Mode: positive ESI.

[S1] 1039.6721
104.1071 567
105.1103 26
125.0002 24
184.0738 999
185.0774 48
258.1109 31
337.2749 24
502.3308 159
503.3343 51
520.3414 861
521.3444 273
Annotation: Best ion formula, uncertain: C52H101N2O14P2+. (p = 0.84). RT = 6.9 min

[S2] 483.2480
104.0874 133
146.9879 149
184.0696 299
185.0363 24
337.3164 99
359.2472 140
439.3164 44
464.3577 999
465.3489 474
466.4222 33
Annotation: Best ion formula, uncertain: C23H41NaO7P+. Another ion of the same compound would help confirm this. RT = 6.9 min

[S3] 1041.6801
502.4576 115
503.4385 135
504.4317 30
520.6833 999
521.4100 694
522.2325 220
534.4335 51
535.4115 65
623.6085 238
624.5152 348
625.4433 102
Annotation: Best ion formula, uncertain: C52H101N2O14P2+. What was isolated is the M+2 isotope of that ion. RT = 6.9 min

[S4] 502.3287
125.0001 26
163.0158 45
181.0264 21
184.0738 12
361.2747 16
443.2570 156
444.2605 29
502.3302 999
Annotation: Losses from the precursor: C3H9N to 443.2570. Best ion formula, uncertain: C26H49NO6P+. (p = 0.88). RT = 6.9 min

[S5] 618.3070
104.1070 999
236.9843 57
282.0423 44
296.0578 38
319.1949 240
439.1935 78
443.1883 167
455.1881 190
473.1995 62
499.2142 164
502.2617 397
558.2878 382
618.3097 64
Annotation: Losses from the precursor: C2H4O2 to 558.2878. Low-mass fragments fit 104.1070 C5H14NO+. RT = 6.9 min

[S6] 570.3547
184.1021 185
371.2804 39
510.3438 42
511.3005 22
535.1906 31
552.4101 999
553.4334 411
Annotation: Best ion formula, uncertain: C30H53NO7P+. Much of the strong signal is not assigned to this ion. RT = 7.0 min

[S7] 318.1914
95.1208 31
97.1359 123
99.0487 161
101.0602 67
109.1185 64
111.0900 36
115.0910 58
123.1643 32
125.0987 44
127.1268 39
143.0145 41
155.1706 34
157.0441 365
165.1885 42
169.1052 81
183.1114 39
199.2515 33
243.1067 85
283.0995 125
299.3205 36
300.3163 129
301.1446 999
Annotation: Ion formula C15H28NO6+; adduct and structure open. A better scan would help confirm this. Much of the strong signal is not assigned to this ion. RT = 7.1 min

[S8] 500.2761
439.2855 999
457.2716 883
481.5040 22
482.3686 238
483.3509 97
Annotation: Losses from the precursor: HNCO to 457.2716. Best ion formula, uncertain: C23H44NNaO7P+. A better scan would help confirm this. RT = 7.1 min

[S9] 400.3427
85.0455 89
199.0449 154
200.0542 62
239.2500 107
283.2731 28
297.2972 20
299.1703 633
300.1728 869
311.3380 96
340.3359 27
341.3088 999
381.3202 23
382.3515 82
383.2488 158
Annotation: Ion formula C23H46NO4+; adduct and structure open. A better scan would help confirm this. RT = 7.3 min

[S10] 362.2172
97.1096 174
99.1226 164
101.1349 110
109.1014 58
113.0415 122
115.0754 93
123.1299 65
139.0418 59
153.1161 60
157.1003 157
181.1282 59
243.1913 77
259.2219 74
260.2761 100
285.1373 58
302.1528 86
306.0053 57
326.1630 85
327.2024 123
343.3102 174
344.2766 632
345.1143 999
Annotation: Ion formula C17H32NO7+; adduct and structure open. A better scan would help confirm this. RT = 7.4 min

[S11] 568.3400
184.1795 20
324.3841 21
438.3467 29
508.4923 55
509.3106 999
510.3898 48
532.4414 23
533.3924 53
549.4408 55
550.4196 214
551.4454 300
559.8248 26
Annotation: Ion formula C28H52NNaO7P+; adduct and structure open. A better scan would help confirm this. Much of the strong signal is not assigned to this ion. RT = 7.4 min

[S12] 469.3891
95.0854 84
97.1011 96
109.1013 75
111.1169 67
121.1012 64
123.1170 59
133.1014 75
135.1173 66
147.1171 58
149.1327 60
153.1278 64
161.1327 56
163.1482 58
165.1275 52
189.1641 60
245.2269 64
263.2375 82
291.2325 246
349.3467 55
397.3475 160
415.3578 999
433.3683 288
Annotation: Losses from the precursor: 2 H2O to 433.3683, 3 H2O to 415.3578. Likely formula C28H52O5 ([M+H]+, ion C28H53O5+). (p = 0.71). RT = 7.4 min

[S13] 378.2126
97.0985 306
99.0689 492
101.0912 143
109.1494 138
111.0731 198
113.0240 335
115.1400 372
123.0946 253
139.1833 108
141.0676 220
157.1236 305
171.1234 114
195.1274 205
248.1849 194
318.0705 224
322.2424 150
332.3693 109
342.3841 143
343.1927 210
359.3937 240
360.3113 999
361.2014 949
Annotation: Low-mass fragments fit 171.1234 C7H15N4O+, 113.0240 C5H5O3+. RT = 7.4 min

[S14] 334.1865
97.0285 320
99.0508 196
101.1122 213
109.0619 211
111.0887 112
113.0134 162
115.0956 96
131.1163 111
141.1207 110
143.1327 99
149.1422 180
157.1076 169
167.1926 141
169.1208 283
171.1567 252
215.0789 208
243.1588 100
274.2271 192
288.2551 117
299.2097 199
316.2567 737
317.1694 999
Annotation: Best ion formula, uncertain: C15H28NO7+. A better scan would help confirm this. RT = 7.4 min

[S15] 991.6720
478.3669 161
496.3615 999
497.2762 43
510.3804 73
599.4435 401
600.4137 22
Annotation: Ion formula C48H101N2O14P2+; adduct and structure open. A better scan would help confirm this. (p = 0.96). RT = 7.5 min

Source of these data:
Organism or sample type: Homo sapiens
Instrument: LTQ Velos ETD
Sample: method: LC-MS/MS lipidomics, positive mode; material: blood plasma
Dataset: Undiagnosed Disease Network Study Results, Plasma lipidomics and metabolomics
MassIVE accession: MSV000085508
